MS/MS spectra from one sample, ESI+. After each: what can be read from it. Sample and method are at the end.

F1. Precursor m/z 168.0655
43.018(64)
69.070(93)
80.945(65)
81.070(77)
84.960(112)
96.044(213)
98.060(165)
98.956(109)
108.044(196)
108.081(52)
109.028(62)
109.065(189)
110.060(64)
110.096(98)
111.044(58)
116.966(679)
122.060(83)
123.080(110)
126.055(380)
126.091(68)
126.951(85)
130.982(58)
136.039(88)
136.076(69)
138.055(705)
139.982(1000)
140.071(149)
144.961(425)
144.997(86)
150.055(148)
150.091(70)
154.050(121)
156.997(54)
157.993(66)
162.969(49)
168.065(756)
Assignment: Ion formula C8H10NO3+; adduct and structure open. Possibly formed in the source. Observed at 83 s.

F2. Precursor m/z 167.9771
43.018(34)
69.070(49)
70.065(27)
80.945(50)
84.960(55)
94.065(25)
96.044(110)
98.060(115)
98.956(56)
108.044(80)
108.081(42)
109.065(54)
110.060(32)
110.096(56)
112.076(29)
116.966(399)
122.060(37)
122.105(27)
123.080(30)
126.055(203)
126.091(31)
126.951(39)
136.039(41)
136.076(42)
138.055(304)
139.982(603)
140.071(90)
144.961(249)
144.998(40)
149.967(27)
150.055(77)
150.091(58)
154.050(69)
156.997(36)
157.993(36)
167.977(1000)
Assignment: Likely inorganic or metal-containing ion. This scan alone may not settle the call. Observed at 84 s.

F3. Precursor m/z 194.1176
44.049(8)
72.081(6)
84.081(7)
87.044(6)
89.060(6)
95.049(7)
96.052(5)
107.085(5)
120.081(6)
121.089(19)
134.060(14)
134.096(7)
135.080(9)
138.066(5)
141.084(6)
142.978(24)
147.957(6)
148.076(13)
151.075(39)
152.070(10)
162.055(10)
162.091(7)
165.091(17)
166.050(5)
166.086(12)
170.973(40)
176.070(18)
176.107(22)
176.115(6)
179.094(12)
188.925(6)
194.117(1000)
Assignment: C11H16NO2+; most likely C11H15NO2 as [M+H]+. No structure assigned. Observed at 87 s.
Peak assignments: 44.049 = C2H6N+ | 72.081 = C4H10N+ | 84.081 = C5H10N+ | 87.044 = C4H7O2+ | 95.049 = C6H7O+ (loss of C5H9NO) | 107.085 = C8H11+ (loss of C3H5NO2) | 120.081 = C8H10N+ (loss of C3H6O2) | 134.060 = C8H8NO+ (loss of C3H8O) | 134.096 = C9H12N+ (loss of C2H4O2) | 135.080 = C9H11O+ (loss of C2H5NO) | 148.076 = C9H10NO+ (loss of C2H6O) | 151.075 = C9H11O2+ (loss of C2H5N) | 152.070 = C8H10NO2+ (loss of C3H6) | 162.091 = C10H12NO+ (loss of CH4O) | 165.091 = C10H13O2+ (loss of CH3N) | 166.086 = C9H12NO2+ (loss of C2H4) | 176.107 = C11H14NO+ (loss of H2O) | 179.094 = C10H13NO2+• | 194.117 = C11H16NO2+ precursor
Possible structures for C11H15NO2 [M+H]+ (probability): Corypalline, COc1cc2c(cc1O)CN(C)CC2 0.08 | 7-methoxy-2-methyl-3,4-dihydro-1H-isoquinolin-6-ol, COc1cc2c(cc1O)CCN(C)C2 0.06 | COc1ccc2c(c1O)CN(C)CC2 0.04 | not listed 0.82

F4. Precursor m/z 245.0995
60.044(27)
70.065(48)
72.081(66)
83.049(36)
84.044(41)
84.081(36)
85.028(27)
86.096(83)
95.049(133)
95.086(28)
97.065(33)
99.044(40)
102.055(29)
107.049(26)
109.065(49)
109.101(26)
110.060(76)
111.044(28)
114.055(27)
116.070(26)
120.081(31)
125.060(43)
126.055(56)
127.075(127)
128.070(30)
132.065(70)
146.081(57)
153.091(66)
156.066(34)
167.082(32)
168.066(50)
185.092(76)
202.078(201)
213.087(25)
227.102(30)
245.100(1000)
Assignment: Small ions: 168.066 C8H10NO3+, 167.082 C8H11N2O2+, 128.070 C6H10NO2+, 126.055 C6H8NO2+, 120.081 C8H10N+, 116.070 C5H10NO2+, 114.055 C5H8NO2+, 110.060 C6H8NO+, 109.065 C7H9O+, 107.049 C7H7O+, 102.055 C4H8NO2+, 95.086 C7H11+, 95.049 C6H7O+, 86.096 C5H12N+, 84.081 C5H10N+, 84.044 C4H6NO+, 83.049 C5H7O+, 72.081 C4H10N+, 70.065 C4H8N+, 60.044 C2H6NO+. No confident formula. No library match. Observed at 89 s.

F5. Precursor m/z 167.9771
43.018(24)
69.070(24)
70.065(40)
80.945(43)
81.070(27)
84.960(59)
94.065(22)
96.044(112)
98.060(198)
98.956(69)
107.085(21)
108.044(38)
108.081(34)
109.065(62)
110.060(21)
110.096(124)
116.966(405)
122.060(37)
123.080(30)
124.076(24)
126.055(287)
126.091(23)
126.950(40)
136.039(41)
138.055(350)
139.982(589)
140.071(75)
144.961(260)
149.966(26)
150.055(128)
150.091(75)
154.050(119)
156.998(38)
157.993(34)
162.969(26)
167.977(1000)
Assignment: Losses from the precursor: CO to 139.982. No confident formula. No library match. Observed at 90 s.

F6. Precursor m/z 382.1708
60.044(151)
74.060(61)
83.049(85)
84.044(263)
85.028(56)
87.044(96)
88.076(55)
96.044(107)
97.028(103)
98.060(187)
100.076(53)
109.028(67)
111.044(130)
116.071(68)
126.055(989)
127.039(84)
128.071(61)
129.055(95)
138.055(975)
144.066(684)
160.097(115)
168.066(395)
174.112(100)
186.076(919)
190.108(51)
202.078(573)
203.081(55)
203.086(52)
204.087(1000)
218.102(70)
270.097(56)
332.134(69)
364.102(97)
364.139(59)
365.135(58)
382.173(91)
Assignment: Tentatively alpha-Fucp-(1->3)-GlcpNAcOMe, COC1OC(CO)C(O)C(OC2OC(C)C(O)C(O)C2O)C1NC(C)=O or a related isomer (C15H27NO10, [M+H]+). Likely class: Organooxygen compounds. Observed at 90 s.
Peak assignments: 60.044 = C2H6NO+ | 74.060 = C3H8NO+ | 83.049 = C5H7O+ | 84.044 = C4H6NO+ | 85.028 = C4H5O2+ | 87.044 = C4H7O2+ | 88.076 = C4H10NO+ | 96.044 = C5H6NO+ | 97.028 = C5H5O2+ | 98.060 = C5H8NO+ | 100.076 = C5H10NO+ | 109.028 = C6H5O2+ | 111.044 = C6H7O2+ | 116.071 = C5H10NO2+ | 126.055 = C6H8NO2+ | 127.039 = C6H7O3+ | 128.071 = C6H10NO2+ | 129.055 = C6H9O3+ | 138.055 = C7H8NO2+ | 144.066 = C6H10NO3+ | 160.097 = C7H14NO3+ | 168.066 = C8H10NO3+ | 174.112 = C8H16NO3+ | 186.076 = C8H12NO4+ | 190.108 = C8H16NO4+ | 204.087 = C8H14NO5+ | 218.102 = C9H16NO5+ | 270.097 = C12H16NO6+ | 332.134 = C14H22NO8+ (loss of CH6O2) | 382.173 = C15H28NO10+ precursor

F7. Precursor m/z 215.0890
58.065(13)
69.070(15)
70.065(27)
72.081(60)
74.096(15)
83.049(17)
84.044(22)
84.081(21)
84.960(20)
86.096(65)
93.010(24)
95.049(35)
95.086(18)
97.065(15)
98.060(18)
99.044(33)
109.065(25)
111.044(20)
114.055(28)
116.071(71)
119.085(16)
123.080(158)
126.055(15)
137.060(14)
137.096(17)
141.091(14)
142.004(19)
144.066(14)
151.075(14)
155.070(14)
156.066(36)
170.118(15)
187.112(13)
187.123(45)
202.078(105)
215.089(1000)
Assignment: Small ions: 156.066 C7H10NO3+, 144.066 C6H10NO3+, 98.060 C5H8NO+, 84.081 C5H10N+, 84.044 C4H6NO+, 72.081 C4H10N+, 70.065 C4H8N+, 69.070 C5H9+, 58.065 C3H8N+. No confident formula. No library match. Observed at 92 s.

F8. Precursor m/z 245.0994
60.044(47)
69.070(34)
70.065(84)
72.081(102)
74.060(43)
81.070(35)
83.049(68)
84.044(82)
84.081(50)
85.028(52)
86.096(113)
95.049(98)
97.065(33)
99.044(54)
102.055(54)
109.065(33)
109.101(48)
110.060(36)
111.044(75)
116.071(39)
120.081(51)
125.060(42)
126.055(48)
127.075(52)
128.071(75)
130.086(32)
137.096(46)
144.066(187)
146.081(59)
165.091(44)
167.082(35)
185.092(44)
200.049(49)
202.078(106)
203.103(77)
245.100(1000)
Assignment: Small ions: 167.082 C8H11N2O2+, 128.071 C6H10NO2+, 126.055 C6H8NO2+, 120.081 C8H10N+, 116.071 C5H10NO2+, 110.060 C6H8NO+, 109.065 C7H9O+, 102.055 C4H8NO2+, 95.049 C6H7O+, 86.096 C5H12N+, 84.081 C5H10N+, 84.044 C4H6NO+, 83.049 C5H7O+, 81.070 C6H9+, 74.060 C3H8NO+, 72.081 C4H10N+, 70.065 C4H8N+, 69.070 C5H9+, 60.044 C2H6NO+. No confident formula. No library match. Observed at 95 s.

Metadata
MS platform: Orbitrap Exploris 120
Preparation in this study: Positive mode LC-MS/MS on an Orbitrap Exploris 120, data-dependent MS2 acquisition.
Run details: material: algal extract mixed with marine dissolved organic matter; method: positive mode, MS2, Orbitrap Exploris 120
Title: DOM Interlab LCMS Study - Lab 19
Accession: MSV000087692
